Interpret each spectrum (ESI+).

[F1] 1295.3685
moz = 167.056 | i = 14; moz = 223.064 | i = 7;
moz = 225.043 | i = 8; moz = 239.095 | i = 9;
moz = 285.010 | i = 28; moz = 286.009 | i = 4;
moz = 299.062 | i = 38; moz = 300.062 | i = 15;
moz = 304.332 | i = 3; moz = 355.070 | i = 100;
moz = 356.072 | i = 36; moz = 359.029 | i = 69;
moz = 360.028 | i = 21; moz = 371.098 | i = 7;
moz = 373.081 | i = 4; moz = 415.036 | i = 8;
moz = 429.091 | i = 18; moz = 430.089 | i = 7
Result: Likely siloxane background ion. (p = 0.95). Retention time: 7.6 min.

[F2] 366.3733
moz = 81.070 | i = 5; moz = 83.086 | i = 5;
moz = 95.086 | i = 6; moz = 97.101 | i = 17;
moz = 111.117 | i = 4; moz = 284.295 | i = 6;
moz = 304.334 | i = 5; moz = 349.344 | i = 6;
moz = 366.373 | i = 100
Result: Tentatively the lipid FA 24:1 amide (C24H47NO, [M+H]+). (p = 0.54). Retention time: 7.7 min.
Annotated peaks: 81.070 C6H9+; 83.086 C6H11+; 95.086 C7H11+; 97.101 C7H13+; 111.117 C8H15+; 284.295 C18H38NO+ (loss of C6H10); 366.373 precursor

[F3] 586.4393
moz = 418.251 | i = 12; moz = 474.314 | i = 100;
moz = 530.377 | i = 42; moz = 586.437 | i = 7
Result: Precursor loses C4H8 to 530.377. Ranked ion formulas (unconfirmed): C36H61NO3P+ (90% of fragment height). Retention time: 7.7 min.

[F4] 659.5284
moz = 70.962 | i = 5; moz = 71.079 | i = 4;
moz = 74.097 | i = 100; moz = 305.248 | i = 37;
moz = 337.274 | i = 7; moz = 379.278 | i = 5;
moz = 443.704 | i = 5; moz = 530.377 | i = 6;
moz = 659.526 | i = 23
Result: Small ions: 74.097 C4H12N+. Ranked ion formulas (unconfirmed): C40H72N2O3P+ (79% of fragment height). Retention time: 7.7 min.

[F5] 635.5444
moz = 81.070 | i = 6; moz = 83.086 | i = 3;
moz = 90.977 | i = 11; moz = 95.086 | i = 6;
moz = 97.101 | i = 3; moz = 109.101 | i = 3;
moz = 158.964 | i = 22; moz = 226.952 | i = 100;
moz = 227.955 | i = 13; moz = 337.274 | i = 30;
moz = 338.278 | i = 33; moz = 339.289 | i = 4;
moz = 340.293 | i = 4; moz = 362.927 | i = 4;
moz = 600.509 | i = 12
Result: Small ions: 95.086 C7H11+, 81.070 C6H9+. Retention time: 7.7 min.

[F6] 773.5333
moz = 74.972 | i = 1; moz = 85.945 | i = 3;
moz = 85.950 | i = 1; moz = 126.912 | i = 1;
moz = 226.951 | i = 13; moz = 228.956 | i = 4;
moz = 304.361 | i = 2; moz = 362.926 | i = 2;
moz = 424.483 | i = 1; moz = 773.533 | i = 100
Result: Best ion formula, uncertain: C47H74NaO7+. This ion alone may not settle the call. Retention time: 7.8 min.

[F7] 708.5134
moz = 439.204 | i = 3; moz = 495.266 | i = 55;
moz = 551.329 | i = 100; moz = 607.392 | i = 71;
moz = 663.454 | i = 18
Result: Precursor loses C2H7N to 663.454. Ranked ion formulas (unconfirmed): C44H71NO4P+ (96% of fragment height). Retention time: 7.8 min.

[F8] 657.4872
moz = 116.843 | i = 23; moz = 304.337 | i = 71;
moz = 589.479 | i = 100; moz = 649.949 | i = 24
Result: Best ion formula, uncertain: C39H70KO5+. This ion alone may not settle the call. Retention time: 7.8 min.

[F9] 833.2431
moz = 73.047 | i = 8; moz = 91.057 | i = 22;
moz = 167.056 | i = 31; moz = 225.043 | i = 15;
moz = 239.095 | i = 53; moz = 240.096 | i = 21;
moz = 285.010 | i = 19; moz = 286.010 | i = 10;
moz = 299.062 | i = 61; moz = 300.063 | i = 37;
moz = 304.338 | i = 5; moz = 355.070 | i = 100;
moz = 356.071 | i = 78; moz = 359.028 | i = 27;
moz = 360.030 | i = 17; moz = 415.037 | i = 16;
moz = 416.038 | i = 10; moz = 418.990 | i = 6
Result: Likely siloxane background ion. (p = 0.95). Retention time: 7.9 min.

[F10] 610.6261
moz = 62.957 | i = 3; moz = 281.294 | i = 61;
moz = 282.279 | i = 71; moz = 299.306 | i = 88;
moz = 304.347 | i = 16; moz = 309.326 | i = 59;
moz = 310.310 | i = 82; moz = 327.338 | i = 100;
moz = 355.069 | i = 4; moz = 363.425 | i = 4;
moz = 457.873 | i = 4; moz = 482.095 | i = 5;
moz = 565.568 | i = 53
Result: Best ion formula, uncertain: C38H80N3O2+. This ion alone may not settle the call. (p = 0.81). Retention time: 7.9 min.
Annotated peaks: 281.294 C18H37N2+; 282.279 C18H36NO+; 299.306 C18H39N2O+; 309.326 C20H41N2+; 310.310 C20H40NO+; 327.338 C20H43N2O+; 565.568 C36H73N2O2+ (loss of C2H7N)

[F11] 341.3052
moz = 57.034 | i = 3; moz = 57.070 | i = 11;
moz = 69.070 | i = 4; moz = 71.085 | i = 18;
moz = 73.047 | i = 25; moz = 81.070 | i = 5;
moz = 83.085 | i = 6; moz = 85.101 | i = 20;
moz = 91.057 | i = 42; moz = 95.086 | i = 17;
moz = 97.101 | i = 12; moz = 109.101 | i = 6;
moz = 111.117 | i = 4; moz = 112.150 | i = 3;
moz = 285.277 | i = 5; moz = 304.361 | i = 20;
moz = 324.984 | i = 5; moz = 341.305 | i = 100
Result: Ion formula C21H41O3+; adduct and structure open. Retention time: 8.0 min.

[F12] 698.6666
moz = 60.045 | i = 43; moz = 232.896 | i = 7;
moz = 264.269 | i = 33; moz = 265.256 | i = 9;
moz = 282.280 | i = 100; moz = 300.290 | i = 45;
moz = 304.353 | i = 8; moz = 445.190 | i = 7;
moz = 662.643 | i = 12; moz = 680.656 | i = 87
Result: Likely formula C43H87NO5 ([M+H]+, ion C43H88NO5+). Likely class: Sphingolipids. (p = 0.93). Retention time: 8.0 min.
Annotated peaks: 60.045 C2H6NO+; 264.269 C18H34N+; 282.280 C18H36NO+; 300.290 C18H38NO2+; 662.643 C43H84NO3+ (loss of 2 H2O); 680.656 C43H86NO4+ (loss of H2O)

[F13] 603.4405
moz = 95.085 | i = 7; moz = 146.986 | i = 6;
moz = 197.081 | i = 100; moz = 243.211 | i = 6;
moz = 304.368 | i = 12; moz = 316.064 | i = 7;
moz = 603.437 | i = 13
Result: Small ions: 95.085 C7H11+. Ranked ion formulas (unconfirmed): C32H63N2O6S+ (85% of fragment height). Retention time: 8.1 min.

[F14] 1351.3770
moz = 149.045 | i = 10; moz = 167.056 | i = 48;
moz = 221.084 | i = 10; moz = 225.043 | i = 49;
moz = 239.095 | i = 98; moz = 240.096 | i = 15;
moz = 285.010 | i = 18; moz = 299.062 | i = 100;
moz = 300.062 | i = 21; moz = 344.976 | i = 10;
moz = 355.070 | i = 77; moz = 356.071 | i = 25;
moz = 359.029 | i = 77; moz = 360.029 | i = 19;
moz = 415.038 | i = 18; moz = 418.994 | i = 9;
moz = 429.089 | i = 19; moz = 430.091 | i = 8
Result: Likely siloxane background ion. (p = 0.95). Retention time: 8.1 min.

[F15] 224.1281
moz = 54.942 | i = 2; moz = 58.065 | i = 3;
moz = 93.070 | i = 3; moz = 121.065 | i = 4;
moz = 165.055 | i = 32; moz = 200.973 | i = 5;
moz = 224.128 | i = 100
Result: Best ion formula, uncertain: C12H18NO3+. (p = 0.74). Retention time: 8.3 min.
Annotated peaks: 58.065 C3H8N+ (loss of C9H10O3); 93.070 C7H9+ (loss of C5H9NO3); 121.065 C8H9O+ (loss of C4H9NO2); 165.055 C9H9O3+ (loss of C3H9N); 224.128 precursor

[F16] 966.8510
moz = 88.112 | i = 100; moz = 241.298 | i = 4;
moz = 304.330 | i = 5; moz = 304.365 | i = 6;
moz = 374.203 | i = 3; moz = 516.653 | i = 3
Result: Best ion formula, uncertain: C62H112NO6+. (p = 0.82). Retention time: 8.3 min.

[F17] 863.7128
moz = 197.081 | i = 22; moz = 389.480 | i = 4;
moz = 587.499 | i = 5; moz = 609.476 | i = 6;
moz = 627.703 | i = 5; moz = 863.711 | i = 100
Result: Likely formula C54H96O6 ([M+Na]+, ion C54H96NaO6+). Likely class: Glycerolipids. (p = 0.80). Retention time: 8.3 min.
Annotated peaks: 197.081 C10H13O4+; 587.499 C36H68NaO4+; 863.711 precursor

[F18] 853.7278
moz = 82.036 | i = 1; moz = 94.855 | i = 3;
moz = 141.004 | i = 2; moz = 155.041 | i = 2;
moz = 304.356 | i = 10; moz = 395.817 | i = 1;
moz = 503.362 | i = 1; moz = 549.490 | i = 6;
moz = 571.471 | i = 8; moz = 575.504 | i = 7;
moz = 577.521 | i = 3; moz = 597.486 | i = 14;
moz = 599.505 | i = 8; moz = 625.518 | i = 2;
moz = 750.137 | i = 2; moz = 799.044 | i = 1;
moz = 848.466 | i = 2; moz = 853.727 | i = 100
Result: Likely formula C53H98O6 ([M+Na]+, ion C53H98NaO6+). (p = 0.89). Retention time: 8.5 min.
Annotated peaks: 549.490 C35H65O4+; 577.521 C37H69O4+; 597.486 C37H66NaO4+; 599.505 C39H67O4+; 625.518 C39H70NaO4+; 853.727 precursor

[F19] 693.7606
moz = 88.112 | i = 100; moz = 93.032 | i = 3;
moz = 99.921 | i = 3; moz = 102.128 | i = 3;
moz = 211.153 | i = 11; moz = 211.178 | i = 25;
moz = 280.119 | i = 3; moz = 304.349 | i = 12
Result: Small ions: 88.112 C5H14N+. Ranked ion formulas (unconfirmed): C46H97N2O+ (41% of fragment height). Retention time: 8.6 min.

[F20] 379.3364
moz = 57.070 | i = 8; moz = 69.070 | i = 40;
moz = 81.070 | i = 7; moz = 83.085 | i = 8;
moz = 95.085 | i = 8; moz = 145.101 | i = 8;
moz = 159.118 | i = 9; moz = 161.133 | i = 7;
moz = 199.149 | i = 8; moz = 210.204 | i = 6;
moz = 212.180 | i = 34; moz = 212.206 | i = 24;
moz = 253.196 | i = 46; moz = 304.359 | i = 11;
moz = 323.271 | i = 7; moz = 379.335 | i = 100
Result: Best ion formula, uncertain: C28H43+. (p = 0.84). Retention time: 8.9 min.
Annotated peaks: 57.070 C4H9+; 69.070 C5H9+; 81.070 C6H9+; 83.085 C6H11+; 95.085 C7H11+; 145.101 C11H13+; 159.118 C12H15+; 161.133 C12H17+; 199.149 C15H19+ (loss of C13H24); 253.196 C19H25+ (loss of C9H18); 379.335 precursor

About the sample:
Organism: Komagataella phaffii
Instrument: Q Exactive HF
Run details: method: 2D HILIC-RP LC-MS/MS, positive mode, Q Exactive HF, data-dependent; material: yeast cells lipid extract
Title: Komagataella phaffii lipids 2D RP HILIC
